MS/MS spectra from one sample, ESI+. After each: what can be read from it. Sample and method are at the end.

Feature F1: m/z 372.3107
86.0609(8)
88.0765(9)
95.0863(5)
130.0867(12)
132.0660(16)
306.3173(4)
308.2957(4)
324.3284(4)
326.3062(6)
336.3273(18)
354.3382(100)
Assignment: The ion is C21H42NO4+. Much of the strong signal is not assigned to this ion. tR 13.3 min.

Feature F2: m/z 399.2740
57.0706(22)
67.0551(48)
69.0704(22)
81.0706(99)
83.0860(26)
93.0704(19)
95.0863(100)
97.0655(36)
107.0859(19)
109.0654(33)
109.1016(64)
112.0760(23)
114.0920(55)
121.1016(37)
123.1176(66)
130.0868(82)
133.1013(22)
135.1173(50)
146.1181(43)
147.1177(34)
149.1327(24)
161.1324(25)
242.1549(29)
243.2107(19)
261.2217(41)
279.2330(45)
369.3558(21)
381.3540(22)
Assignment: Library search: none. No formula scored well. By mass alone: 149.1327 C11H17+, 147.1177 C11H15+, 146.1181 C7H16NO2+, 135.1173 C10H15+, 133.1013 C10H13+, 130.0868 C6H12NO2+, 123.1176 C9H15+, 121.1016 C9H13+, 114.0920 C6H12NO+, 112.0760 C6H10NO+, 109.1016 C8H13+, 109.0654 C7H9O+, 107.0859 C8H11+, 97.0655 C6H9O+, 95.0863 C7H11+, 93.0704 C7H9+, 83.0860 C6H11+, 81.0706 C6H9+, 69.0704 C5H9+, 67.0551 C5H7+, 57.0706 C4H9+. tR 13.3 min.

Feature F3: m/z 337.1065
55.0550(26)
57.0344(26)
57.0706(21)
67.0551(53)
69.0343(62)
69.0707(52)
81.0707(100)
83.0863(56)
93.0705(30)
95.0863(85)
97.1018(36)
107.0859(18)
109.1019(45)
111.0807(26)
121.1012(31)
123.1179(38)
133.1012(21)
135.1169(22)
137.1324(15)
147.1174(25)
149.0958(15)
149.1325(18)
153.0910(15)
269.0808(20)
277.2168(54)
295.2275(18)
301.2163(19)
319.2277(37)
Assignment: Likely formula C18H18O5 ([M+Na]+, ion C18H18NaO5+). Estimated probability 0.74. tR 13.4 min.
Fragment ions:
  55.0550 C4H7+
  57.0344 C3H5O+
  57.0706 C4H9+
  67.0551 C5H7+
  69.0343 C4H5O+
  69.0707 C5H9+
  81.0707 C6H9+
  83.0863 C6H11+
  93.0705 C7H9+
  95.0863 C7H11+
  97.1018 C7H13+
  107.0859 C8H11+
  109.1019 C8H13+
  111.0807 C7H11O+
  121.1012 C9H13+
  133.1012 C10H13+
  135.1169 C10H15+
  147.1174 C11H15+
  153.0910 C9H13O2+

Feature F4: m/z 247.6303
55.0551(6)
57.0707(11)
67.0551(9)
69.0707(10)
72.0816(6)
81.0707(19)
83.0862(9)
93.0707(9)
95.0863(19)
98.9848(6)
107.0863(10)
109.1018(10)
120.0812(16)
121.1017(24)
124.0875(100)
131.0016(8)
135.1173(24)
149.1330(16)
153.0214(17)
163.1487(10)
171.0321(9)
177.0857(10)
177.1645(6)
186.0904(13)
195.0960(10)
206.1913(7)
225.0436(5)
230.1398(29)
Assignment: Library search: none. No formula scored well. tR 13.3 min.

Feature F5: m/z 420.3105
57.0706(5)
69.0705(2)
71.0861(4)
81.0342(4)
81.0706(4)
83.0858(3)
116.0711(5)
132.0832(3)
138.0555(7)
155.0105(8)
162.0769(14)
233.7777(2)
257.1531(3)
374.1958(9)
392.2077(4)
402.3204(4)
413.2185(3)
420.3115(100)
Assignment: Tentative composition C25H42NO4+. Estimated probability 0.68. tR 13.4 min.
Fragment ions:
  57.0706 C4H9+
  69.0705 C5H9+
  71.0861 C5H11+
  81.0342 C5H5O+
  81.0706 C6H9+
  83.0858 C6H11+
  116.0711 C5H10NO2+
  138.0555 C7H8NO2+
  162.0769 C6H12NO4+
  420.3115 precursor

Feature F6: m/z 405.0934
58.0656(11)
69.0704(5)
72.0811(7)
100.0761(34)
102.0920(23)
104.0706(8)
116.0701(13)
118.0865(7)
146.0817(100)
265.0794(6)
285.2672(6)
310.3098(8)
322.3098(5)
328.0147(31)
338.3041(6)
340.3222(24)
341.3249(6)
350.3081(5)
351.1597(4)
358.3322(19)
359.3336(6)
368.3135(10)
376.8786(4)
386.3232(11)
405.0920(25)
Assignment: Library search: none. No formula scored well. By mass alone: 146.0817 C6H12NO3+, 118.0865 C5H12NO2+, 104.0706 C4H10NO2+, 102.0920 C5H12NO+, 100.0761 C5H10NO+, 72.0811 C4H10N+, 69.0704 C5H9+, 58.0656 C3H8N+. tR 13.3 min.

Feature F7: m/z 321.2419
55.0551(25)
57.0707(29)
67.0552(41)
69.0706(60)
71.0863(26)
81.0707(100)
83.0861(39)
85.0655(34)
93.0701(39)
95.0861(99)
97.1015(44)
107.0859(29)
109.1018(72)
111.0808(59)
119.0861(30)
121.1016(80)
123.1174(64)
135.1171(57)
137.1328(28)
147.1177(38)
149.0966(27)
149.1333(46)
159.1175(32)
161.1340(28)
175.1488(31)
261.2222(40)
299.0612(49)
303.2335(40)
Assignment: Likely formula C20H32O3 ([M+H]+, ion C20H33O3+). Estimated probability 0.81. tR 13.4 min.
Fragment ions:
  55.0551 C4H7+
  57.0707 C4H9+
  67.0552 C5H7+
  69.0706 C5H9+
  71.0863 C5H11+
  81.0707 C6H9+
  83.0861 C6H11+
  85.0655 C5H9O+
  93.0701 C7H9+
  95.0861 C7H11+
  97.1015 C7H13+
  107.0859 C8H11+
  109.1018 C8H13+
  111.0808 C7H11O+
  119.0861 C9H11+
  121.1016 C9H13+
  123.1174 C9H15+
  135.1171 C10H15+
  137.1328 C10H17+
  147.1177 C11H15+
  149.0966 C10H13O+
  149.1333 C11H17+
  159.1175 C12H15+
  161.1340 C12H17+
  175.1488 C13H19+
  261.2222 C18H29O+ (loss of C2H4O2)
  303.2335 C20H31O2+ (loss of H2O)

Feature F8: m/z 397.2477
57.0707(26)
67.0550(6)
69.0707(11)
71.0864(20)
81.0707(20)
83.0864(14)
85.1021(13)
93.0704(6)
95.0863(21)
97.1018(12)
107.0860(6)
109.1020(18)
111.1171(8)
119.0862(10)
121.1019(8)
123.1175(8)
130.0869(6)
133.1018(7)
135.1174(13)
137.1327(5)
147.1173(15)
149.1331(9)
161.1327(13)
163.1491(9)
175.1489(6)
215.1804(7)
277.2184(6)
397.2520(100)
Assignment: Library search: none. Candidate ion formulas, none certain: C24H33N2O3+ (100% of fragment height). By mass alone: 163.1491 C12H19+, 161.1327 C12H17+, 149.1331 C11H17+, 147.1173 C11H15+, 137.1327 C10H17+, 135.1174 C10H15+, 133.1018 C10H13+, 130.0869 C6H12NO2+, 123.1175 C9H15+, 121.1019 C9H13+, 119.0862 C9H11+, 111.1171 C8H15+, 109.1020 C8H13+, 107.0860 C8H11+, 97.1018 C7H13+, 95.0863 C7H11+, 93.0704 C7H9+, 85.1021 C6H13+, 83.0864 C6H11+, 81.0707 C6H9+, 71.0864 C5H11+, 69.0707 C5H9+, 67.0550 C5H7+, 57.0707 C4H9+. tR 13.4 min.

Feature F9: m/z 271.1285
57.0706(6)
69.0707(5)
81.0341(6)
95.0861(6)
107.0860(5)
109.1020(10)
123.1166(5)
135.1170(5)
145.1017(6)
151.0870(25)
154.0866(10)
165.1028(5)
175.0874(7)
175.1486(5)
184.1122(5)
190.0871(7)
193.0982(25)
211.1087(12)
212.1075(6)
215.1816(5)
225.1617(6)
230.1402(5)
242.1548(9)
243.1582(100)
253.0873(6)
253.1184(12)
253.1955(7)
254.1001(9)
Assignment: Tentative composition C12H19N2O5+. Another ion of the same compound would help confirm this. tR 13.3 min.

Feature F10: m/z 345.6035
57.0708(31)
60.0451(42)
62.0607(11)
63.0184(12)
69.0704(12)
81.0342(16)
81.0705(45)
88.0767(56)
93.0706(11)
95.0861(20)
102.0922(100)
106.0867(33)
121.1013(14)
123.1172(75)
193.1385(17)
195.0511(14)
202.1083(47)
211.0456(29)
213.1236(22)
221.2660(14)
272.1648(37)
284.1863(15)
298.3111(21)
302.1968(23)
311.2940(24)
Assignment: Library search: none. No formula scored well. By mass alone: 123.1172 C9H15+, 121.1013 C9H13+, 106.0867 C4H12NO2+, 102.0922 C5H12NO+, 95.0861 C7H11+, 93.0706 C7H9+, 88.0767 C4H10NO+, 81.0705 C6H9+, 81.0342 C5H5O+, 69.0704 C5H9+, 62.0607 C2H8NO+, 60.0451 C2H6NO+, 57.0708 C4H9+. tR 13.4 min.

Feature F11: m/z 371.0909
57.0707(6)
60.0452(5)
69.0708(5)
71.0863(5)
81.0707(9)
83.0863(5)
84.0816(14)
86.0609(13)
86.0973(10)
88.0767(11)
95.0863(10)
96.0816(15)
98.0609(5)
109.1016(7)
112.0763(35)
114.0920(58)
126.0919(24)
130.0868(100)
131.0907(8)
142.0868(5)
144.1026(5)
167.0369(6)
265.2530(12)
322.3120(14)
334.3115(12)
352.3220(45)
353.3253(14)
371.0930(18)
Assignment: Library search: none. No formula scored well. By mass alone: 142.0868 C7H12NO2+, 130.0868 C6H12NO2+, 126.0919 C7H12NO+, 114.0920 C6H12NO+, 112.0763 C6H10NO+, 109.1016 C8H13+, 98.0609 C5H8NO+, 96.0816 C6H10N+, 95.0863 C7H11+, 88.0767 C4H10NO+, 86.0973 C5H12N+, 86.0609 C4H8NO+, 84.0816 C5H10N+, 83.0863 C6H11+, 81.0707 C6H9+, 60.0452 C2H6NO+, 57.0707 C4H9+. tR 13.4 min.

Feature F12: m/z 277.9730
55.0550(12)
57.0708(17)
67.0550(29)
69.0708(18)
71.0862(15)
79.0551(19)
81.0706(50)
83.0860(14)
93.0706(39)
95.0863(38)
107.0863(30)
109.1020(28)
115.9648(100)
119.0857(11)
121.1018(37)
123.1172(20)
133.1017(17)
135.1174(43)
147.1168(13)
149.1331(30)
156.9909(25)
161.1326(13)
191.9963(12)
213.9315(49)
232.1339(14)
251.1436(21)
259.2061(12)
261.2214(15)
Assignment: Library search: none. No formula scored well. By mass alone: 71.0862 C5H11+, 69.0708 C5H9+, 67.0550 C5H7+, 57.0708 C4H9+, 55.0550 C4H7+. tR 13.3 min.

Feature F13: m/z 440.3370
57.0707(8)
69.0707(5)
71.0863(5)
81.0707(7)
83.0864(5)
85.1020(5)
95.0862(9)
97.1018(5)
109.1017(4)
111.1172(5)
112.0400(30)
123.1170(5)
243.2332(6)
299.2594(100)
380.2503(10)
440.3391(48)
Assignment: Tentative composition C25H46NO5+. The call may need more than this one scan. Estimated probability 0.80. tR 13.3 min.
Fragment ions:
  57.0707 C4H9+
  69.0707 C5H9+
  71.0863 C5H11+
  81.0707 C6H9+
  83.0864 C6H11+
  85.1020 C6H13+
  95.0862 C7H11+
  97.1018 C7H13+
  109.1017 C8H13+
  111.1172 C8H15+
  123.1170 C9H15+
  243.2332 C15H31O2+
  299.2594 C18H35O3+
  440.3391 precursor

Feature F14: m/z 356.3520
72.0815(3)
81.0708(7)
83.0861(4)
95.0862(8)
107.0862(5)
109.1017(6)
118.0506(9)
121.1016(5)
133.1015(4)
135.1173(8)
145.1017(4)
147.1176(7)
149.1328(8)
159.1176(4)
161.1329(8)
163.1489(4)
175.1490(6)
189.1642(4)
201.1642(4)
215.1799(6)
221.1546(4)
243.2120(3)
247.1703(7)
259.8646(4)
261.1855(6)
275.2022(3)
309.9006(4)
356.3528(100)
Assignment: Tentative composition C22H46NO2+. Estimated probability 0.52. tR 13.4 min.
Fragment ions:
  72.0815 C4H10N+
  81.0708 C6H9+
  83.0861 C6H11+
  95.0862 C7H11+
  107.0862 C8H11+
  109.1017 C8H13+
  121.1016 C9H13+
  133.1015 C10H13+
  135.1173 C10H15+
  147.1176 C11H15+
  149.1328 C11H17+
  161.1329 C12H17+
  163.1489 C12H19+
  175.1490 C13H19+
  189.1642 C14H21+
  356.3528 precursor

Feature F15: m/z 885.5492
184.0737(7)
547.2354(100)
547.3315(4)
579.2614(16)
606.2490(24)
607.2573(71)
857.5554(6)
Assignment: Tentatively Pheophytin-b, C=Cc1c(C)c2cc3nc(c4c5[nH]c(cc6nc(cc1[nH]2)C(C=O)=C6CC)c(C)c5C(=O)C4C(=O)OC)C(CCC(=O)OCC=C(C)CCCC(C)CCCC(C)CCCC(C)C)C3C or a related isomer (C55H72N4O6, [M+H]+). Likely class: Tetrapyrroles and derivatives. Estimated probability 0.66. tR 13.4 min.
Chance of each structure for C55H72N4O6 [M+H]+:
  Pheophytin-b, C=Cc1c(C)c2cc3nc(c4c5[nH]c(cc6nc(cc1[nH]2)C(C=O)=C6CC)c(C)c5C(=O)C4C(=O)OC)C(CCC(=O)OCC=C(C)CCCC(C)CCCC(C)CCCC(C)C)C3C, p=0.66
  other, p=0.34
Fragment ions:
  547.2354 C33H31N4O4+
  547.3315 C32H43N4O4+
  579.2614 C34H35N4O5+
  606.2490 C35H34N4O6+•
  607.2573 C35H35N4O6+

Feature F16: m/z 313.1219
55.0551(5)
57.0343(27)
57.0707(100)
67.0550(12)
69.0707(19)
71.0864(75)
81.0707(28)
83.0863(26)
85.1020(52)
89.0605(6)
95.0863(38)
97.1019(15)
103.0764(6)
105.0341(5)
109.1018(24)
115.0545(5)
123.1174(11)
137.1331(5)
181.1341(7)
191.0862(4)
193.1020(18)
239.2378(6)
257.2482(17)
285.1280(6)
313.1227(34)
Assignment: Tentative composition C14H21N2O4S+. The call may need more than this one scan. Estimated probability 0.73. tR 13.3 min.
Chance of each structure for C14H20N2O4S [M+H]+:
  Methionyl-tyrosine, CSCCC(N)C(=O)NC(Cc1ccc(O)cc1)C(=O)O, p=0.47
  other, p=0.53
Fragment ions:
  55.0551 C4H7+
  57.0343 C3H5O+
  57.0707 C4H9+
  67.0550 C5H7+
  69.0707 C5H9+
  71.0864 C5H11+
  81.0707 C6H9+
  83.0863 C6H11+
  85.1020 C6H13+
  95.0863 C7H11+
  97.1019 C7H13+
  103.0764 C5H11O2+
  105.0341 C7H5O+
  109.1018 C8H13+
  115.0545 C9H7+
  123.1174 C9H15+
  137.1331 C10H17+
  181.1341 C10H17N2O+
  191.0862 C7H15N2O2S+
  193.1020 C7H17N2O2S+
  285.1280 C13H21N2O3S+ (loss of CO)
  313.1227 precursor

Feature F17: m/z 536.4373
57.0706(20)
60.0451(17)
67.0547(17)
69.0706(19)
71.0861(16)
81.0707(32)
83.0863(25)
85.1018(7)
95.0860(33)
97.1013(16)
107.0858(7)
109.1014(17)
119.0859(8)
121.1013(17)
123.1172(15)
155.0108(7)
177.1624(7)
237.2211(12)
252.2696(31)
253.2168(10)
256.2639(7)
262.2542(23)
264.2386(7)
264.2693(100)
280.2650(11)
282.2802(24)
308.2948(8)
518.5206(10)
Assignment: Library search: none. No formula scored well. By mass alone: 123.1172 C9H15+, 121.1013 C9H13+, 119.0859 C9H11+, 109.1014 C8H13+, 107.0858 C8H11+, 97.1013 C7H13+, 95.0860 C7H11+, 85.1018 C6H13+, 83.0863 C6H11+, 81.0707 C6H9+, 71.0861 C5H11+, 69.0706 C5H9+, 67.0547 C5H7+, 60.0451 C2H6NO+, 57.0706 C4H9+. tR 13.4 min.

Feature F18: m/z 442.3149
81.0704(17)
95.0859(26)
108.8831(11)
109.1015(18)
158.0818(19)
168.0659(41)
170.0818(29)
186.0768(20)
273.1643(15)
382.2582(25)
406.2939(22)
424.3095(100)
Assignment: Tentative composition C24H44NO6+. tR 13.4 min.

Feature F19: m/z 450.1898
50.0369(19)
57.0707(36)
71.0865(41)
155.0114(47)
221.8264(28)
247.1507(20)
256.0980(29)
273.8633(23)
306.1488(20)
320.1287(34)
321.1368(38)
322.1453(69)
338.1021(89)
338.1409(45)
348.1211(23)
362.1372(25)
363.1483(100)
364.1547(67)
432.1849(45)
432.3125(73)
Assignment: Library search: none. No formula scored well. By mass alone: 71.0865 C5H11+, 57.0707 C4H9+. tR 13.4 min.

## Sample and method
Source given for the study: cereal vinegar sediment (food)
Mass spectrometer: Q Exactive HF-X
Method: positive mode, HSS T3, Q Exactive HF-X
Extract: 80% methanol
Material: cereal vinegar sediment
Title: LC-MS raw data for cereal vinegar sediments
